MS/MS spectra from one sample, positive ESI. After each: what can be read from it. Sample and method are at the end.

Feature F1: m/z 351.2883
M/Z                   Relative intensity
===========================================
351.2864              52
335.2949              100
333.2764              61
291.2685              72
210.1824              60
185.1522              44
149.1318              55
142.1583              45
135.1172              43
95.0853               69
Tentative composition C22H39O3+. Confidence 0.88. Retention 549 s.
Peak formulas, by exact mass: m/z 351.2864 C22H39O3+ (precursor); m/z 333.2764 C22H37O2+ (loss of H2O); m/z 291.2685 C20H35O+ (loss of C2H4O2); m/z 185.1522 C11H21O2+ (loss of C11H18O); m/z 95.0853 C7H11+

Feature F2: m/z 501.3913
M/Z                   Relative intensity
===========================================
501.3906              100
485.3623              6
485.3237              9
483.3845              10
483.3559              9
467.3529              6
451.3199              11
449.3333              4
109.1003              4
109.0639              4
No confident formula. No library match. Retention 550 s.

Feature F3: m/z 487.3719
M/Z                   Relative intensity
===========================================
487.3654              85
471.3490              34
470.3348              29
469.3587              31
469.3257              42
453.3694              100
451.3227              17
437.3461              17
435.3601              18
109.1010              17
Precursor loses H2O to 469.3587. No confident formula. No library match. Retention 551 s.

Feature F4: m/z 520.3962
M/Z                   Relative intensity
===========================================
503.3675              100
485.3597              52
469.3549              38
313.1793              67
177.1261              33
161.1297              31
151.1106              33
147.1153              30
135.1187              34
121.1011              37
Tentative composition C31H54NO5+. A better scan would help confirm this. Confidence 0.88. Retention 558 s.
Peak formulas, by exact mass: m/z 503.3675 C31H51O5+ (loss of NH3); m/z 485.3597 C31H49O4+ (loss of H2O + NH3); m/z 177.1261 C12H17O+; m/z 151.1106 C10H15O+

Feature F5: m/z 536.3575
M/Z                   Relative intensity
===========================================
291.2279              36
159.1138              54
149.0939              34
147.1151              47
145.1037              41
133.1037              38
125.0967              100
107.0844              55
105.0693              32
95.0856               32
Tentative composition C30H50NO7+. Confidence 0.59. Retention 565 s.
Peak formulas, by exact mass: m/z 291.2279 C19H31O2+; m/z 125.0967 C8H13O+; m/z 107.0844 C8H11+; m/z 105.0693 C8H9+; m/z 95.0856 C7H11+

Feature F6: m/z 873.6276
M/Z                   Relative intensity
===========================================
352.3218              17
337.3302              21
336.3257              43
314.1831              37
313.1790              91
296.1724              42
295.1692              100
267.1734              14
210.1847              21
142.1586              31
Low-mass fragments fit 142.1586 C9H20N+. No confident formula. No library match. Retention 567 s.

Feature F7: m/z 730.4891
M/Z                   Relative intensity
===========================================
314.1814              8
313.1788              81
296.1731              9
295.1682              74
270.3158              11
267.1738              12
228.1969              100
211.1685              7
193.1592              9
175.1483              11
Candidate ion formulas, none certain: C42H68NO9+ (score 0.18, explains 100%). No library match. Retention 568 s.

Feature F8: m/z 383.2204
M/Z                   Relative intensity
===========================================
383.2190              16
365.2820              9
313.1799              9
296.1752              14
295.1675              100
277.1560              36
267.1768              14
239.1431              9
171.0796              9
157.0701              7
Tentative composition C24H31O4+. Confidence 0.54. Retention 569 s.
Peak formulas, by exact mass: m/z 383.2190 C24H31O4+ (precursor); m/z 313.1799 C20H25O3+ (loss of C4H6O); m/z 295.1675 C20H23O2+ (loss of C4H8O2); m/z 277.1560 C20H21O+ (loss of C4H10O3); m/z 267.1768 C19H23O+ (loss of C5H8O3); m/z 239.1431 C17H19O+ (loss of C7H12O3); m/z 171.0796 C12H11O+

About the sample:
Source given for the study: eudicotyledons
Acquired on: Maxis II q-TOF
Preparation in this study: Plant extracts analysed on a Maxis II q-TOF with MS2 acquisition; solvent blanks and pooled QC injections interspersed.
Study: Various plant parts
Keywords: Euphorbia, LC-MS
Repository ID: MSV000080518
